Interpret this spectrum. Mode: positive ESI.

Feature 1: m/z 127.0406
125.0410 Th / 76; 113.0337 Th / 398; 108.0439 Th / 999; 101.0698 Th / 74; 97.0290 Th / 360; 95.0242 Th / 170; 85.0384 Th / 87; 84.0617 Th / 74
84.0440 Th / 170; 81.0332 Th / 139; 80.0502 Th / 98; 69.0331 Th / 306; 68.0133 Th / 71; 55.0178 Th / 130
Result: Losses from the precursor: CH2O to 97.0290, CH2O2 to 81.0332. Ion formula C6H7O3+; adduct and structure open. Much of the strong signal is not assigned to this ion. Retention 62 s.

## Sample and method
Mass spectrometer: Xevo G2 Q-Tof
Sample: run type: medium control
Dataset: Stachybotrys at
Tags: spirolactans
